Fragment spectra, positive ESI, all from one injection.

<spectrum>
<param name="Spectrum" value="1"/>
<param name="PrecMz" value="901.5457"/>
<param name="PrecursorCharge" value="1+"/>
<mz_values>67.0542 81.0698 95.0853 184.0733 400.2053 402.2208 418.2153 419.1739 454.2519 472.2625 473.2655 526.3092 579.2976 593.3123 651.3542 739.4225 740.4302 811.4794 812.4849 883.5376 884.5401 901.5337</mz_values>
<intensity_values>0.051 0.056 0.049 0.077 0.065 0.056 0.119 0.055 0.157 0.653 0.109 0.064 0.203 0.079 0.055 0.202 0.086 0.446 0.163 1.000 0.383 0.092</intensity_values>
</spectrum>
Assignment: Neutral losses: H2O to 883.5376. Fragments with one fitting formula: 81.0698 C6H9+, 67.0542 C5H7+. No formula scored well. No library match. Eluted at 9.3 min.

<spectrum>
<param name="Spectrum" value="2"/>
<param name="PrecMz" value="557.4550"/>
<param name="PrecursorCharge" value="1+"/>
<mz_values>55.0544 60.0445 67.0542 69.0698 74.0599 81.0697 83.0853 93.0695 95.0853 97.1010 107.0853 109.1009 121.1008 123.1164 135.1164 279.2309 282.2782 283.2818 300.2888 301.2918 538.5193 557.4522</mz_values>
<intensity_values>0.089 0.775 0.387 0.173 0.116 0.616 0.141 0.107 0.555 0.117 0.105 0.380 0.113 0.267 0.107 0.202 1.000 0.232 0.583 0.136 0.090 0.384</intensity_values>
<label>"C4H7+" "" "C5H7+" "C5H9+" "" "C6H9+" "C6H11+" "C7H9+" "C7H11+" "C7H13+" "C8H11+" "C8H13+" "" "C9H15+" "C10H15+" "C18H31O2+" "" "" "" "" "" "C36H61O4+ (precursor)"</label>
</spectrum>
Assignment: Ion formula C36H61O4+; adduct and structure open. A better scan would help confirm this. (p = 0.98). Eluted at 9.3 min.

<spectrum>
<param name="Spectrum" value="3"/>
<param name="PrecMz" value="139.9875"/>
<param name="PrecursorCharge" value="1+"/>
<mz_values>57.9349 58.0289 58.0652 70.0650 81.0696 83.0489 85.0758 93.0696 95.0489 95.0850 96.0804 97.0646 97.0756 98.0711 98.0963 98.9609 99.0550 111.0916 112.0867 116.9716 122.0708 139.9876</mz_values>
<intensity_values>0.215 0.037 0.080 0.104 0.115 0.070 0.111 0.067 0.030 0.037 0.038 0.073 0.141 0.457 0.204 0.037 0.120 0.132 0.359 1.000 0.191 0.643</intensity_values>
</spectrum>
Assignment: No formula scored well. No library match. Eluted at 9.3 min.

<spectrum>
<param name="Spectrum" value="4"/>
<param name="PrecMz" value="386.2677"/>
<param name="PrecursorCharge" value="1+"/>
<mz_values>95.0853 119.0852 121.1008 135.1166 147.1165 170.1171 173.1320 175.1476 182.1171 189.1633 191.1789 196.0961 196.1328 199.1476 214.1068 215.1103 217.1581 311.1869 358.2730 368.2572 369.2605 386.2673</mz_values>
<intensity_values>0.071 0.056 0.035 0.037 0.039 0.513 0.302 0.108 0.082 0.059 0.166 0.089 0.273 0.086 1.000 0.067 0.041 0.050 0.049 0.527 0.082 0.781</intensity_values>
<label>"C7H11+" "C9H11+" "" "" "" "C9H16NO2+" "C13H17+" "C13H19+" "C10H16NO2+" "C14H21+" "C14H23+" "C10H14NO3+" "C11H18NO2+" "C15H19+" "" "" "C15H21O+" "" "C23H36NO2+" "C24H34NO2+" "" "C24H36NO3+ (precursor)"</label>
</spectrum>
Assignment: Likely formula C24H35NO3 ([M+H]+, ion C24H36NO3+). (p = 0.92). Eluted at 9.4 min.

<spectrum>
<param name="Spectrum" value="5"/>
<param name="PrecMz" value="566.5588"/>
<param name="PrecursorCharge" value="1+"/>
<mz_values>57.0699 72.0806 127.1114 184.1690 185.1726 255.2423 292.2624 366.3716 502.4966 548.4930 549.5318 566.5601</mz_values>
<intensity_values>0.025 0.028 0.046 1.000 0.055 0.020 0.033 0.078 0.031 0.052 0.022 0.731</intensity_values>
<label>"" "" "C8H15O+" "C11H22NO+" "" "" "" "C24H48NO+" "" "" "" "C35H72N3O2+ (precursor)"</label>
</spectrum>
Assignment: Likely formula C35H71N3O2 ([M+H]+, ion C35H72N3O2+). Class: Fatty Acyls. (p = 0.87). Eluted at 9.4 min.
Candidates for C35H71N3O2 [M+H]+, with the chance of each: CCCCCCCCCCCCCCCCCCCC(=O)NCCCCNCCCNC(=O)CCCCCCC (in silico): 14% | none of these: 86%

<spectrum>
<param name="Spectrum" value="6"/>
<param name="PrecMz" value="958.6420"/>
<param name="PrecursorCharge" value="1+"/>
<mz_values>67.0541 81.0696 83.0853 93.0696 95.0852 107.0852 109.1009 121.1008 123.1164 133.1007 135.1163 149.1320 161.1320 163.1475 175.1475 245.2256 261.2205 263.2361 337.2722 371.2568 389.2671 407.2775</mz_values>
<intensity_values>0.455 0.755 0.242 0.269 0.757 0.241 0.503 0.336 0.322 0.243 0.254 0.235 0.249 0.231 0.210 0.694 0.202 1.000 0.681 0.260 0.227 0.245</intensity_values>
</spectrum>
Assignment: Fragments with one fitting formula: 163.1475 C12H19+, 161.1320 C12H17+, 149.1320 C11H17+, 135.1163 C10H15+, 133.1007 C10H13+, 123.1164 C9H15+, 109.1009 C8H13+, 107.0852 C8H11+, 95.0852 C7H11+, 93.0696 C7H9+, 83.0853 C6H11+, 81.0696 C6H9+, 67.0541 C5H7+. No formula scored well. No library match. Eluted at 9.4 min.

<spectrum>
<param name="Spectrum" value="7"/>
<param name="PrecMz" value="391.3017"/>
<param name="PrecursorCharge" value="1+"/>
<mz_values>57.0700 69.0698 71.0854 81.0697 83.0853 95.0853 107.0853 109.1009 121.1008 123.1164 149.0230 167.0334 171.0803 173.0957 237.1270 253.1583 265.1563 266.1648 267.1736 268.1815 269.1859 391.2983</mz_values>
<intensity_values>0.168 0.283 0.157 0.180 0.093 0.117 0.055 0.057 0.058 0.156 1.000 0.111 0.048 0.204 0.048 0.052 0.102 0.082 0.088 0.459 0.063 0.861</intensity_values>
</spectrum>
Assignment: Fragments with one fitting formula: 123.1164 C9H15+, 109.1009 C8H13+, 107.0853 C8H11+, 95.0853 C7H11+, 83.0853 C6H11+, 81.0697 C6H9+, 71.0854 C5H11+, 69.0698 C5H9+, 57.0700 C4H9+. No formula scored well. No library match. Eluted at 9.5 min.

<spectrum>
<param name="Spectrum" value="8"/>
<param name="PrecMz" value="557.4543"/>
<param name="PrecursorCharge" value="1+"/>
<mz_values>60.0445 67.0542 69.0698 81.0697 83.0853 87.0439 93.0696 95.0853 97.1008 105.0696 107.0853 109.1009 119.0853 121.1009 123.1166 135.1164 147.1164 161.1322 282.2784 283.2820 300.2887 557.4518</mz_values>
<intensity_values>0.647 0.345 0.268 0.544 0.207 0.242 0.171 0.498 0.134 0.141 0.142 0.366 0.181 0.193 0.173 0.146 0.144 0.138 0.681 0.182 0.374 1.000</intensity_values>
<label>"" "C5H7+" "C5H9+" "C6H9+" "C6H11+" "C4H7O2+" "C7H9+" "C7H11+" "C7H13+" "C8H9+" "C8H11+" "C8H13+" "C9H11+" "" "C9H15+" "C10H15+" "C11H15+" "C12H17+" "" "" "" "C36H61O4+ (precursor)"</label>
</spectrum>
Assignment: Ion formula C36H61O4+; adduct and structure open. A better scan would help confirm this. (p = 0.94). Eluted at 9.5 min.

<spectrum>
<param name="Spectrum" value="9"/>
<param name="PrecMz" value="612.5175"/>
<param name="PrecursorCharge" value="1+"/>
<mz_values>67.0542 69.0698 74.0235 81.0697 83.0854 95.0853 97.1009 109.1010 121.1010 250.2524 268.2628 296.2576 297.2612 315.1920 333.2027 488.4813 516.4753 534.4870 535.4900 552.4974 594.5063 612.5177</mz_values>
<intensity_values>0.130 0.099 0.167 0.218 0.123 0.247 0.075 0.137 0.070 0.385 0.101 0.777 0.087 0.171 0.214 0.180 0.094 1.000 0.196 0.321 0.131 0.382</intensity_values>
<label>"C5H7+" "C5H9+" "" "C6H9+" "C6H11+" "C7H11+" "C7H13+" "C8H13+" "" "C17H32N+" "C17H34NO+" "C18H34NO2+" "" "" "" "C33H62NO+" "C34H62NO2+" "C34H64NO3+" "" "C34H66NO4+" "C36H68NO5+" "C36H70NO6+ (precursor)"</label>
</spectrum>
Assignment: Ion formula probably C36H70NO6+. A better scan would help confirm this. (p = 0.79). Eluted at 9.5 min.

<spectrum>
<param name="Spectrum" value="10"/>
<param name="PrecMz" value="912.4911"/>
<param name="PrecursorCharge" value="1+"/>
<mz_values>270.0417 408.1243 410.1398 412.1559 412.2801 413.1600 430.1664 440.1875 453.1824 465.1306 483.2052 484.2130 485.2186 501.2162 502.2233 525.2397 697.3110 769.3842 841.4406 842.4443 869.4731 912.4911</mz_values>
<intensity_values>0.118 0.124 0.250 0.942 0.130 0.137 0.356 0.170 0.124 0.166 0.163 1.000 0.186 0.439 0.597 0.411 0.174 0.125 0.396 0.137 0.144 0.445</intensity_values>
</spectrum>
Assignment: No formula scored well. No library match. Eluted at 9.5 min.

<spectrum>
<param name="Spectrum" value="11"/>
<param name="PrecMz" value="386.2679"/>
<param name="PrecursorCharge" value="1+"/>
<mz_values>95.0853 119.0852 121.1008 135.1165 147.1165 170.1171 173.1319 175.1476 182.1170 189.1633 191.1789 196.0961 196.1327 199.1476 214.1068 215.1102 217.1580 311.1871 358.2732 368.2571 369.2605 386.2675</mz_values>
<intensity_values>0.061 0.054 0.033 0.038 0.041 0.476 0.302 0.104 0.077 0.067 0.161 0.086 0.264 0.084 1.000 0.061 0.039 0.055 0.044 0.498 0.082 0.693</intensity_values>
<label>"C7H11+" "C9H11+" "" "" "C11H15+" "C9H16NO2+" "C13H17+" "C13H19+" "C10H16NO2+" "C14H21+" "C14H23+" "C10H14NO3+" "C11H18NO2+" "C15H19+" "" "" "" "" "C23H36NO2+" "C24H34NO2+" "" "C24H36NO3+ (precursor)"</label>
</spectrum>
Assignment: Likely formula C24H35NO3 ([M+H]+, ion C24H36NO3+). (p = 0.92). Eluted at 9.5 min.

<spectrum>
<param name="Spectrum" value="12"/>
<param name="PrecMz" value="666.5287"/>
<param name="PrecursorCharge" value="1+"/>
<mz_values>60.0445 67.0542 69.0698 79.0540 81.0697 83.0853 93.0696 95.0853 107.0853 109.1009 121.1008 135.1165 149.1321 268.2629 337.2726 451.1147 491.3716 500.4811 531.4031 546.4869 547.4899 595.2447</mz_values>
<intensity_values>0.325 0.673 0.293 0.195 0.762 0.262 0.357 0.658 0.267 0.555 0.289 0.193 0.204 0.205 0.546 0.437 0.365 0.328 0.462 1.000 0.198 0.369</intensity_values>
<label>"C2H6NO+" "C5H7+" "C5H9+" "C6H7+" "C6H9+" "C6H11+" "C7H9+" "C7H11+" "C8H11+" "C8H13+" "" "C10H15+" "C11H17+" "C17H34NO+" "C21H37O3+" "" "C30H51O5+" "C34H62NO+" "" "C35H64NO3+" "" ""</label>
</spectrum>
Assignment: Ion formula probably C39H72NO7+. This ion alone may not settle the call. (p = 0.53). Eluted at 9.6 min.

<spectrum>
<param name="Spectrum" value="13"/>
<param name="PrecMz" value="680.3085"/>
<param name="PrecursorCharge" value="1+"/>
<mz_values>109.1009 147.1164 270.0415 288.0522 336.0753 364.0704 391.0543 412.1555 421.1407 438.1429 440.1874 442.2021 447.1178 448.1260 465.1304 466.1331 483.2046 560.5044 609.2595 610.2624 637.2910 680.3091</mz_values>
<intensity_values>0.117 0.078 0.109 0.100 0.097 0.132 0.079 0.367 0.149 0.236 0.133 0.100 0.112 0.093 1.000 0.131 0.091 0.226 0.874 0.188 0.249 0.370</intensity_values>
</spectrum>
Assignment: Fragments with one fitting formula: 147.1164 C11H15+, 109.1009 C8H13+. No formula scored well. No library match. Eluted at 9.6 min.

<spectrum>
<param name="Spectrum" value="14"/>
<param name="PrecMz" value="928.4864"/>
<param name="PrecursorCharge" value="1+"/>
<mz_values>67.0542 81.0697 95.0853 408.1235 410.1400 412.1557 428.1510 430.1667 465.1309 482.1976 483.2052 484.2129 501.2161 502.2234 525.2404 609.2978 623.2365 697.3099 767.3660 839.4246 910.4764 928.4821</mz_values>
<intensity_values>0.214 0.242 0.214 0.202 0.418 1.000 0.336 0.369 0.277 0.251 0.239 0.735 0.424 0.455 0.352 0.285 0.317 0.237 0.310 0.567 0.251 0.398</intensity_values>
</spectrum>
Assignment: Neutral losses: H2O to 910.4764. Fragments with one fitting formula: 95.0853 C7H11+, 81.0697 C6H9+, 67.0542 C5H7+. No formula scored well. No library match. Eluted at 9.6 min.

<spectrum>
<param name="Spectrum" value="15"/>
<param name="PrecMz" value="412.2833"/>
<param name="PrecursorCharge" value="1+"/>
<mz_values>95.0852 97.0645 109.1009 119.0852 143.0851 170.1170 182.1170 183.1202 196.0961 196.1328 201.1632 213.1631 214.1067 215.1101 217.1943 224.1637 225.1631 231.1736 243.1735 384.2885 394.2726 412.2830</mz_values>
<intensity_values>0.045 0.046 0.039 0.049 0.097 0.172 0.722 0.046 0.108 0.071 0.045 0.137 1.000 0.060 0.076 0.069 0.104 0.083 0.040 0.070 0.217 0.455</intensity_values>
<label>"C7H11+" "C6H9O+" "" "C9H11+" "C11H11+" "C9H16NO2+" "C10H16NO2+" "" "C10H14NO3+" "C11H18NO2+" "C15H21+" "C16H21+" "" "" "C16H25+" "C13H22NO2+" "C17H21+" "C16H23O+" "C17H23O+" "C25H38NO2+" "C26H36NO2+" "C26H38NO3+ (precursor)"</label>
</spectrum>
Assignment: Ion formula C26H38NO3+; adduct and structure open. Class: Prenol lipids. (p = 0.99). Eluted at 9.6 min.

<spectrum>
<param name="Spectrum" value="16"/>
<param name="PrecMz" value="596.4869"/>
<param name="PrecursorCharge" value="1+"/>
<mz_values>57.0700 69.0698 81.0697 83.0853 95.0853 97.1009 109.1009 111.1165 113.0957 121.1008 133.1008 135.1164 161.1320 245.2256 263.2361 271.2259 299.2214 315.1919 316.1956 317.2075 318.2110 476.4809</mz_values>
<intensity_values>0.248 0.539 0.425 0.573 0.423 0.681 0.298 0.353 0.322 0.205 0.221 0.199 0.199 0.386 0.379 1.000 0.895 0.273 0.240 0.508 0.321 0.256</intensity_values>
<label>"C4H9+" "C5H9+" "C6H9+" "C6H11+" "C7H11+" "C7H13+" "C8H13+" "C8H15+" "C7H13O+" "" "C10H13+" "C10H15+" "C12H17+" "C18H29+" "C18H31O+" "C16H31O3+" "C17H31O4+" "" "" "" "" "C32H62NO+"</label>
</spectrum>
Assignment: Ion formula probably C35H66NO6+. (p = 0.59). Eluted at 9.6 min.

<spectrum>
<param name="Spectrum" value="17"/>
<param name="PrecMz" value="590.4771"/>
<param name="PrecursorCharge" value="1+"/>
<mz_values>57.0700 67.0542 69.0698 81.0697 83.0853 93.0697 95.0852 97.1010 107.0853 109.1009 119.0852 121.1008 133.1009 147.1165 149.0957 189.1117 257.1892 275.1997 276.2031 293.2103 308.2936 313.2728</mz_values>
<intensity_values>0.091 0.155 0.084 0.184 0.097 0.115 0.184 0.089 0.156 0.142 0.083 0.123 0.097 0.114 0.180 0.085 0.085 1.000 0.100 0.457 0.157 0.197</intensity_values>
<label>"C4H9+" "C5H7+" "C5H9+" "C6H9+" "C6H11+" "C7H9+" "C7H11+" "C7H13+" "C8H11+" "C8H13+" "C9H11+" "" "C10H13+" "C11H15+" "C10H13O+" "C9H17O4+" "C18H25O+" "C18H27O2+" "" "C18H29O3+" "C20H38NO+" "C19H37O3+"</label>
</spectrum>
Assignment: Ion formula probably C36H64NO5+. This ion alone may not settle the call. (p = 0.70). Eluted at 9.6 min.

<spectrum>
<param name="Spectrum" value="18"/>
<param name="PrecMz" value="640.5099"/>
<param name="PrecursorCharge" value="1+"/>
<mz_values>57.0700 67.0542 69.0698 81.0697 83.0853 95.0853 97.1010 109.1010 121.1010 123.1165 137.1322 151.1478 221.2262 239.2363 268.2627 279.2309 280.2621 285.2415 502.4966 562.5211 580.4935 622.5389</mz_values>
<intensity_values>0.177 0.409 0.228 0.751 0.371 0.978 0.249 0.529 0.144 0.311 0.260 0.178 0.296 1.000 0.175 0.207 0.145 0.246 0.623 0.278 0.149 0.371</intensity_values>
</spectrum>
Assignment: Fragments with one fitting formula: 151.1478 C11H19+, 137.1322 C10H17+, 123.1165 C9H15+, 109.1010 C8H13+, 97.1010 C7H13+, 95.0853 C7H11+, 83.0853 C6H11+, 81.0697 C6H9+, 69.0698 C5H9+, 67.0542 C5H7+, 57.0700 C4H9+. No formula scored well. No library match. Eluted at 9.6 min.

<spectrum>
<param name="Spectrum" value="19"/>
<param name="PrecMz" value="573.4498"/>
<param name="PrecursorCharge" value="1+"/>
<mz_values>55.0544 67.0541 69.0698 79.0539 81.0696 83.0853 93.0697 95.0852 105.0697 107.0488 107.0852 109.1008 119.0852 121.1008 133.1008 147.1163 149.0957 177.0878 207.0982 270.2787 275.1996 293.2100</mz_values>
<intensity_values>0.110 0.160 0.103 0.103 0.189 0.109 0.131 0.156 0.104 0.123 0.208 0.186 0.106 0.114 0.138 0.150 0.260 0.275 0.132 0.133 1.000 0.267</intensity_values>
<label>"C4H7+" "C5H7+" "C5H9+" "C6H7+" "C6H9+" "C6H11+" "C7H9+" "C7H11+" "C8H9+" "C7H7O+" "C8H11+" "C8H13+" "C9H11+" "" "C10H13+" "C11H15+" "C10H13O+" "" "" "" "C18H27O2+" "C18H29O3+"</label>
</spectrum>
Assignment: Ion formula probably C36H61O5+. This ion alone may not settle the call. (p = 0.74). Eluted at 9.7 min.

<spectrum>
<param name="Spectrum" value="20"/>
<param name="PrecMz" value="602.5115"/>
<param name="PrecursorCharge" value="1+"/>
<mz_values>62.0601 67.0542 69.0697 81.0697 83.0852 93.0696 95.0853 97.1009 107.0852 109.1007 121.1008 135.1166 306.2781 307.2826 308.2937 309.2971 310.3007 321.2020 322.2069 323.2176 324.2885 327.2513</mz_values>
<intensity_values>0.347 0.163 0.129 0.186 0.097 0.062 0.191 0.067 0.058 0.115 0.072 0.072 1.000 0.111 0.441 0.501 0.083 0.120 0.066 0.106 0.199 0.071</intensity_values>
<label>"C2H8NO+" "C5H7+" "C5H9+" "C6H9+" "C6H11+" "C7H9+" "C7H11+" "C7H13+" "C8H11+" "C8H13+" "" "C10H15+" "C20H36NO+" "" "C20H38NO+" "" "" "" "" "" "C20H38NO2+" "C19H35O4+"</label>
</spectrum>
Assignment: Ion formula probably C38H68NO4+. (p = 0.85). Eluted at 9.7 min.

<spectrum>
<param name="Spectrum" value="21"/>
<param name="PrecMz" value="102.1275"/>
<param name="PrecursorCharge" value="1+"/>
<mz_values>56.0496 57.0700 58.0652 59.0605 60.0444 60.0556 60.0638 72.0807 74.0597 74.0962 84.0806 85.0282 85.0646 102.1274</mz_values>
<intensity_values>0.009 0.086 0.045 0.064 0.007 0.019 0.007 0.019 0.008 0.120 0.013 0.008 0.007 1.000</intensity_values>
<label>"" "C4H9+" "C3H8N+" "" "" "" "" "C4H10N+" "" "C4H12N+" "" "" "" "C6H16N+ (precursor)"</label>
</spectrum>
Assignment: [M+H]+ of C6H15N; best candidate, uncertain: Triethylamine, CCN(CC)CC. Class: Organonitrogen compounds. (p = 0.61). Eluted at 9.7 min.
Candidates for C6H15N [M+H]+, with the chance of each: Triethylamine, CCN(CC)CC: 61% | N,N-dimethylbutylamine, CCCCN(C)C: 4% | hexylamine, CCCCCCN: 3% | none of these: 32%

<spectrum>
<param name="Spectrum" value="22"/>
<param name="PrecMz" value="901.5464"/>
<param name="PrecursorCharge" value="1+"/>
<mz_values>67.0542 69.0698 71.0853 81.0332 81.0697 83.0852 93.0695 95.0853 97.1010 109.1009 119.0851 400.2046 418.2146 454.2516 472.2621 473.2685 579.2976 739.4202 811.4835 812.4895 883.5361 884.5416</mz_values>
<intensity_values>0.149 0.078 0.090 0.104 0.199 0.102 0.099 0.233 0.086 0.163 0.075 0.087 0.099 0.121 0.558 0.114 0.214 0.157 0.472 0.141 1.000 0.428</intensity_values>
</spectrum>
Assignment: Neutral losses: H2O to 883.5361. Fragments with one fitting formula: 119.0851 C9H11+, 109.1009 C8H13+, 97.1010 C7H13+, 95.0853 C7H11+, 93.0695 C7H9+, 83.0852 C6H11+, 81.0697 C6H9+, 81.0332 C5H5O+, 71.0853 C5H11+, 69.0698 C5H9+, 67.0542 C5H7+. No formula scored well. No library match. Eluted at 9.7 min.

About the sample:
Source: Alternaria
Acquired on: Q Exactive
Sample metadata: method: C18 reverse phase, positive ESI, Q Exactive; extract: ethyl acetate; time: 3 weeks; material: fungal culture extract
Dataset: Chemical and Genetic Fungal Diversity
